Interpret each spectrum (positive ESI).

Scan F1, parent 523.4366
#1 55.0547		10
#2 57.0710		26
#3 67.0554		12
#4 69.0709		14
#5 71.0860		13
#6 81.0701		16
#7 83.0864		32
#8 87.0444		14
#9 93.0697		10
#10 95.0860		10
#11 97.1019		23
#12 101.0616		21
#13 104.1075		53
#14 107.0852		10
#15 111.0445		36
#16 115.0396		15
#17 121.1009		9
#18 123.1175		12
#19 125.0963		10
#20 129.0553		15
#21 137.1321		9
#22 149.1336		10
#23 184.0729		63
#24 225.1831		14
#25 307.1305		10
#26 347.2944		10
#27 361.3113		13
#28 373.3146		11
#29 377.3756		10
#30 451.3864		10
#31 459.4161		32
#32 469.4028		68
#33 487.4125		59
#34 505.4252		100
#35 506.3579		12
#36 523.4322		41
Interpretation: Mass differences fit H2O to 505.4252, 3 H2O to 469.4028. Small ions: 137.1321 C10H17+, 125.0963 C8H13O+, 121.1009 C9H13+, 111.0445 C6H7O2+, 107.0852 C8H11+, 104.1075 C5H14NO+, 95.0860 C7H11+, 93.0697 C7H9+, 87.0444 C4H7O2+, 81.0701 C6H9+, 71.0860 C5H11+, 55.0547 C4H7+. Often a marker: 104.1075 (choline); isomers are possible. No formula scored well. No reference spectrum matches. Retention time: 57.0 min.

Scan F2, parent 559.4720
#1 57.0700		2 C4H9+
#2 67.0543		1 C5H7+
#3 69.0696		1 C5H9+
#4 71.0857		1 C5H11+
#5 79.0542		1 C6H7+
#6 81.0698		2 C6H9+
#7 83.0856		2 C6H11+
#8 93.0695		2 C7H9+
#9 95.0851		3 C7H11+
#10 97.1006		1 C7H13+
#11 104.1069		5
#12 105.0701		1 C8H9+
#13 111.1167		1 C8H15+
#14 121.1010		1 C9H13+
#15 135.1147		1
#16 149.1311		1
#17 165.0899		12 C10H13O2+
#18 175.1466		1
#19 199.1464		1
#20 277.2145		3 C18H29O2+
#21 279.2288		1
#22 291.2303		2 C19H31O2+
#23 319.2589		1
#24 335.2168		1
#25 393.3125		1
#26 403.3543		2 C27H47O2+
#27 411.3263		1
#28 417.3705		1 C28H49O2+
#29 428.3601		2
#30 431.3849		1
#31 447.3474		2 C28H47O4+
#32 463.3769		1 C29H51O4+ (loss of C7H12)
#33 501.3301		8
#34 523.4481		3 C36H59O2+ (loss of 2 H2O)
#35 541.4597		6 C36H61O3+ (loss of H2O)
#36 559.4709		100 precursor
Interpretation: Ion formula probably C36H63O4+. Estimated probability 0.64. Retention time: 57.7 min.

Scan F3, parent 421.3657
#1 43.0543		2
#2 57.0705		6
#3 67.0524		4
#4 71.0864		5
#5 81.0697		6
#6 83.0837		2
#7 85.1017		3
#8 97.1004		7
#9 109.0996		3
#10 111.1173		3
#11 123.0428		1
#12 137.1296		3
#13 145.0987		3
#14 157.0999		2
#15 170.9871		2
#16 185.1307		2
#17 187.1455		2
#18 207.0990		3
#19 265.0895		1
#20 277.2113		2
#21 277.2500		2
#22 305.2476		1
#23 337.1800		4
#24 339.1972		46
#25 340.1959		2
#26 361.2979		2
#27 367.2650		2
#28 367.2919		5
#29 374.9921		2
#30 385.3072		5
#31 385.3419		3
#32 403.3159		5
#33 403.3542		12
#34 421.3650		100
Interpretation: Mass differences fit H2O to 403.3542. Small ions: 111.1173 C8H15+, 97.1004 C7H13+, 85.1017 C6H13+, 81.0697 C6H9+. No formula scored well. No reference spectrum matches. Retention time: 57.2 min.

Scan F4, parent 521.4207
#1 55.0542		10 C4H7+
#2 57.0699		22 C4H9+
#3 67.0544		10 C5H7+
#4 69.0697		31 C5H9+
#5 71.0856		9 C5H11+
#6 81.0697		17 C6H9+
#7 83.0854		38 C6H11+
#8 95.0853		24 C7H11+
#9 97.1011		43 C7H13+
#10 99.0436		9 C5H7O2+
#11 101.0593		28 C5H9O2+
#12 109.1009		14 C8H13+
#13 111.0437		47 C6H7O2+
#14 111.1167		29 C8H15+
#15 121.1006		14 C9H13+
#16 129.0542		31 C6H9O3+
#17 147.1162		12 C11H15+
#18 151.1114		11 C10H15O+
#19 161.1316		13 C12H17+
#20 163.1469		14 C12H19+
#21 175.1476		12 C13H19+
#22 177.1626		14 C13H21+
#23 179.1417		12 C12H19O+
#24 184.0731		10 C9H12O4+•
#25 193.1571		11
#26 223.1680		22 C14H23O2+
#27 245.2254		29 C18H29+
#28 263.2358		29 C18H31O+
#29 375.3596		10 C26H47O+
#30 391.3552		20 C26H47O2+
#31 405.3699		12 C27H49O2+
#32 457.4037		18 C31H53O2+ (loss of CH2O2 + H2O)
#33 467.3870		44 C32H51O2+ (loss of 3 H2O)
#34 485.3981		32 C32H53O3+ (loss of 2 H2O)
#35 503.4084		93 C32H55O4+ (loss of H2O)
#36 521.4182		100 precursor
Interpretation: Ion formula probably C32H57O5+. This scan alone may not settle the call. Estimated probability 0.68. Retention time: 57.3 min.

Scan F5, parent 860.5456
#1 86.0956		3 C5H12N+
#2 184.0726		5
#3 677.4750		6
#4 801.4665		15 C43H71NaO10P+ (loss of C3H9N)
#5 802.4697		2
#6 842.5849		1
#7 860.5428		100 precursor
Interpretation: Ion formula probably C46H80NNaO10P+. Another ion of the same compound would help confirm this. Estimated probability 0.69. Retention time: 57.1 min.

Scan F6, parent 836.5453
#1 86.0960		2 C5H12N+
#2 184.0724		10
#3 653.4731		6
#4 718.4996		1
#5 777.4671		14 C41H71NaO10P+ (loss of C3H9N)
#6 778.4689		1
#7 800.5800		1
#8 818.5315		2 C44H78NNaO9P+ (loss of H2O)
#9 818.5821		1
#10 836.5436		100 precursor
Interpretation: Tentatively the lipid PC 36:4;O2 (C44H80NO10P, [M+Na]+). Another ion of the same compound would help confirm this. Estimated probability 0.51. Retention time: 57.1 min.

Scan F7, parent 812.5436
#1 86.0960		4 C5H12N+
#2 184.0725		14
#3 629.4737		7
#4 753.4661		17 C39H71NaO10P+ (loss of C3H9N)
#5 754.4719		2
#6 794.5300		1 C42H78NNaO9P+ (loss of H2O)
#7 812.5401		100 precursor
Interpretation: Tentatively the lipid PC 34:2;O2 (C42H80NO10P, [M+Na]+). Estimated probability 0.60. Retention time: 57.7 min.

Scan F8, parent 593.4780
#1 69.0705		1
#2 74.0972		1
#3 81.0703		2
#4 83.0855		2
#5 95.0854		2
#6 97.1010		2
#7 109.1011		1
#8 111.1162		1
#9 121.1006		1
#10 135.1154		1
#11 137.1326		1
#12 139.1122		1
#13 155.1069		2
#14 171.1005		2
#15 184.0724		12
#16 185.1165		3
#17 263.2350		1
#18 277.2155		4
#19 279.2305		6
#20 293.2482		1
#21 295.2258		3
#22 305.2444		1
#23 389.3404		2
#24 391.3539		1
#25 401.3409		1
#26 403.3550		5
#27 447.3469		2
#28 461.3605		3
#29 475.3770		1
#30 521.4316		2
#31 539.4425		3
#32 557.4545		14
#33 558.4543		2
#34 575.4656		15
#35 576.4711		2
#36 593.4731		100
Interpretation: Mass differences fit H2O to 575.4656, 2 H2O to 557.4545. Small ions: 155.1069 C9H15O2+, 137.1326 C10H17+, 121.1006 C9H13+, 111.1162 C8H15+, 109.1011 C8H13+, 97.1010 C7H13+, 95.0854 C7H11+, 83.0855 C6H11+, 81.0703 C6H9+, 69.0705 C5H9+. No formula scored well. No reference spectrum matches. Retention time: 57.3 min.

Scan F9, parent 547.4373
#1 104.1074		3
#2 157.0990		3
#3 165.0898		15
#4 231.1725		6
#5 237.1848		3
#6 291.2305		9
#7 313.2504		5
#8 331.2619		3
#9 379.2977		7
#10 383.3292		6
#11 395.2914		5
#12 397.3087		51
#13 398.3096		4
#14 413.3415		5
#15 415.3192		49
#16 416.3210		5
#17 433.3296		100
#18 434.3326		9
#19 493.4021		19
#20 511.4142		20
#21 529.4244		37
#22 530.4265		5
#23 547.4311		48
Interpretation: Mass differences fit H2O to 529.4244, 2 H2O to 511.4142. No formula scored well. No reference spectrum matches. Retention time: 57.5 min.

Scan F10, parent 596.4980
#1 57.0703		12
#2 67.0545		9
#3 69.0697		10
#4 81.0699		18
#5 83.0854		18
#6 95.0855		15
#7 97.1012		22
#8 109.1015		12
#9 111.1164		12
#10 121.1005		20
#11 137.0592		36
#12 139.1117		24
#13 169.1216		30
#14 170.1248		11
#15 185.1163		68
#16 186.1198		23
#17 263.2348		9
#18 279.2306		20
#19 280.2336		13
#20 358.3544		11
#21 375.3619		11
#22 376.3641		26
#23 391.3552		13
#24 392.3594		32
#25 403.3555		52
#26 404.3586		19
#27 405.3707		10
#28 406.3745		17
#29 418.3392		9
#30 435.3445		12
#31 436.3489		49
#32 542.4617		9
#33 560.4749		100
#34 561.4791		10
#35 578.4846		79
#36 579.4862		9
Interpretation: Mass differences fit H2O to 578.4846, 2 H2O to 560.4749. Small ions: 139.1117 C9H15O+, 121.1005 C9H13+, 111.1164 C8H15+, 109.1015 C8H13+, 97.1012 C7H13+, 95.0855 C7H11+, 83.0854 C6H11+, 81.0699 C6H9+, 69.0697 C5H9+, 67.0545 C5H7+, 57.0703 C4H9+. No formula scored well. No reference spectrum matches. Retention time: 57.5 min.

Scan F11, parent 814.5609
#1 86.0966		3 C5H12N+
#2 184.0723		67 C5H15NO4P+
#3 644.4244		5 C34H63NO8P+
#4 778.5345		14 C44H77NO8P+ (loss of 2 H2O)
#5 796.5461		23 C44H79NO9P+ (loss of H2O)
#6 797.5511		3
#7 814.5581		100 precursor
Interpretation: Ion formula probably C44H81NO10P+. Estimated probability 0.83. Retention time: 57.3 min.

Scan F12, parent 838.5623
#1 86.0963		3
#2 184.0727		78 C5H15NO4P+
#3 655.4846		4 C41H68O4P+
#4 672.4218		4 C35H63NO9P+
#5 779.4769		8
#6 802.5374		61 C46H77NO8P+ (loss of 2 H2O)
#7 803.5391		8
#8 820.5482		60 C46H79NO9P+ (loss of H2O)
#9 821.5495		8
#10 838.5558		100 precursor
Interpretation: C46H81NO10P+; most likely C46H80NO10P as [M+H]+. No structure assigned. Estimated probability 0.88. Retention time: 57.1 min.

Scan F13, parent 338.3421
#1 43.0546		24 C3H7+
#2 55.0544		31 C4H7+
#3 57.0701		93 C4H9+
#4 67.0543		14 C5H7+
#5 69.0701		94 C5H9+
#6 71.0856		46 C5H11+
#7 81.0699		47 C6H9+
#8 83.0856		100 C6H11+
#9 85.1014		30 C6H13+
#10 86.0602		15 C4H8NO+
#11 93.0696		15 C7H9+
#12 95.0854		49 C7H11+
#13 97.0647		17 C6H9O+
#14 97.1011		94 C7H13+
#15 100.0754		28 C5H10NO+
#16 107.0855		19 C8H11+
#17 109.1009		33 C8H13+
#18 111.0805		19 C7H11O+
#19 111.1166		39 C8H15+
#20 114.0912		35 C6H12NO+
#21 121.1010		28 C9H13+
#22 123.1167		16 C9H15+
#23 125.0953		14 C8H13O+
#24 125.1321		9 C9H17+
#25 128.1065		22 C7H14NO+
#26 135.1162		36 C10H15+
#27 139.1109		14 C9H15O+
#28 142.1223		10 C8H16NO+
#29 149.1316		25 C11H17+
#30 153.1265		7 C10H17O+
#31 156.1372		9 C9H18NO+
#32 163.1473		14 C12H19+
#33 177.1629		8 C13H21+
#34 303.3034		24 C22H39+ (loss of H2O + NH3)
#35 321.3140		20 C22H41O+ (loss of NH3)
#36 338.3409		30 precursor
Interpretation: C22H44NO+; most likely C22H43NO as [M+H]+. No structure assigned. Estimated probability 0.94. Retention time: 57.7 min.

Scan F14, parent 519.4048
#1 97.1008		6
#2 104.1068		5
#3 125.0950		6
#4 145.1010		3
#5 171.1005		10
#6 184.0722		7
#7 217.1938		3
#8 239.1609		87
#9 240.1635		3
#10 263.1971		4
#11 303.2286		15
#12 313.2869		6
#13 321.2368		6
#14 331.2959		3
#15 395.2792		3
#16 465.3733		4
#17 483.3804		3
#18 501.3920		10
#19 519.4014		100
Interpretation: Mass differences fit H2O to 501.3920. Small ions: 104.1068 C5H14NO+, 97.1008 C7H13+. No formula scored well. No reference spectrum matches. Retention time: 57.4 min.

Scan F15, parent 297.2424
#1 43.0179		9 C2H3O+
#2 43.0547		12 C3H7+
#3 55.0183		11 C3H3O+
#4 55.0545		53 C4H7+
#5 57.0332		8 C3H5O+
#6 57.0701		18 C4H9+
#7 67.0547		86 C5H7+
#8 69.0701		57 C5H9+
#9 71.0491		13 C4H7O+
#10 71.0858		8 C5H11+
#11 79.0545		20 C6H7+
#12 81.0701		100 C6H9+
#13 83.0858		40 C6H11+
#14 85.0646		11 C5H9O+
#15 93.0697		33 C7H9+
#16 95.0855		79 C7H11+
#17 97.0642		8 C6H9O+
#18 97.1012		56 C7H13+
#19 99.0800		8 C6H11O+
#20 105.0701		8 C8H9+
#21 107.0852		32 C8H11+
#22 109.1012		50 C8H13+
#23 121.1015		28 C9H13+
#24 123.1168		14 C9H15+
#25 125.0956		33 C8H13O+
#26 133.1005		13 C10H13+
#27 135.0797		8 C9H11O+
#28 135.1164		26 C10H15+
#29 137.1315		14 C10H17+
#30 145.1001		9 C11H13+
#31 147.1168		13 C11H15+
#32 149.1322		11 C11H17+
#33 153.1270		11 C10H17O+
#34 171.1004		8 C9H15O3+
#35 261.2204		18 C18H29O+ (loss of 2 H2O)
#36 279.2303		18 C18H31O2+ (loss of H2O)
Interpretation: Tentatively the lipid FA 18:1;O2 (C18H34O4, [M+H-H2O]+). Estimated probability 0.54. Retention time: 57.7 min.

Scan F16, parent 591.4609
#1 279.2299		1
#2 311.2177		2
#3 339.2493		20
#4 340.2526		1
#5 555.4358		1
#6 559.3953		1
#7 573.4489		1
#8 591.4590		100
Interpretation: Formula candidates: C34H64NaO6+, score 0.10. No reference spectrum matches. Retention time: 57.1 min.

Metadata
Organism or sample type: Homo sapiens
Instrument: 6545 Q-TOF LC/MS
Study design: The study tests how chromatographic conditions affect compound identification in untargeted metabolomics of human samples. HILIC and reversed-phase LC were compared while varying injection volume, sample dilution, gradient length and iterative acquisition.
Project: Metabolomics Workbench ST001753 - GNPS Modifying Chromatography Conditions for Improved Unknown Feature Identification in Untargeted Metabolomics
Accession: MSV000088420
